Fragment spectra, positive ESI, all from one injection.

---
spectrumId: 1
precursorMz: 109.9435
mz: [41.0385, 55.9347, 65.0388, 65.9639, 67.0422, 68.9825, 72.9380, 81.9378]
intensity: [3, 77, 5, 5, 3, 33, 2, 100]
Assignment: Reads as inorganic or metal-containing ion.

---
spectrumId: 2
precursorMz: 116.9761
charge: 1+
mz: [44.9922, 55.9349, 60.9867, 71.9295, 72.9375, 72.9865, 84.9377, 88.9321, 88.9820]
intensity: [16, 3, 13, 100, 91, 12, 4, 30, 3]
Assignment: Reads as inorganic or metal-containing ion.

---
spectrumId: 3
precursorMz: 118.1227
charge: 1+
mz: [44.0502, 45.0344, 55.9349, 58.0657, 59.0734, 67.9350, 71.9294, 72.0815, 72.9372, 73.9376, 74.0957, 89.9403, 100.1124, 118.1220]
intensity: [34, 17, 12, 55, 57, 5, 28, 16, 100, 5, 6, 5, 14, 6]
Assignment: The ion is C6H16NO+. Class: Organonitrogen compounds.
Peak formulas, by exact mass: 118.1220 C6H16NO+ precursor; 100.1124 C6H14N+ loss of H2O; 74.0957 C4H12N+ loss of C2H4O; 72.0815 C4H10N+ loss of C2H6O; 58.0657 C3H8N+ loss of C3H8O; 44.0502 C2H6N+ loss of C4H10O

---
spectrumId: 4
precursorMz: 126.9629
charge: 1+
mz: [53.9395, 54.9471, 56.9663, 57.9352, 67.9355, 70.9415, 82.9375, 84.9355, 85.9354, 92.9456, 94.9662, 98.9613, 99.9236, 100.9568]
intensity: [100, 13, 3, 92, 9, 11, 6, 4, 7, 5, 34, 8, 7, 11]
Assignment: Reads as inorganic or metal-containing ion.

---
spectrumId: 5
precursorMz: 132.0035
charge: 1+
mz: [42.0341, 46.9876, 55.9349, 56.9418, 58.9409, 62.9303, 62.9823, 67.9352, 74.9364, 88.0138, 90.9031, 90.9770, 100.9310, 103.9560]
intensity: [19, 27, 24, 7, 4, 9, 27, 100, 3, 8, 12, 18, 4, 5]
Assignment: Reads as inorganic or metal-containing ion.

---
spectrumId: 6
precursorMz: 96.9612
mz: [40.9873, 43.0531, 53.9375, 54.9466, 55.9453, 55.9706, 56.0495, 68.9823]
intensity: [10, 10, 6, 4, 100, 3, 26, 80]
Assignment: Reads as inorganic or metal-containing ion.

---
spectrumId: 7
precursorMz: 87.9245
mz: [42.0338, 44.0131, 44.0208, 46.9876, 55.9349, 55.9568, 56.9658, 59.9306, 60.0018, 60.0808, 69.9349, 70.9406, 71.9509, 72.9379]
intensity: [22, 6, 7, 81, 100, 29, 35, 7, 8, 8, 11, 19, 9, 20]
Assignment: Reads as inorganic or metal-containing ion.

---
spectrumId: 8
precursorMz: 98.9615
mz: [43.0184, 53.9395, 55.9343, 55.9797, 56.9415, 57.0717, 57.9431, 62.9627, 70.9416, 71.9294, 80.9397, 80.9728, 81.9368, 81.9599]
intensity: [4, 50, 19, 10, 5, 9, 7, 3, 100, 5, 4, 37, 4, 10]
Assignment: Reads as inorganic or metal-containing ion.

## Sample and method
Species: Homo sapiens
Acquired on: 6545 Q-TOF LC/MS
Study: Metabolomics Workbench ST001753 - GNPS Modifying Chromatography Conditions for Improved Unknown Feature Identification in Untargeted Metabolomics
Tags: GNPS
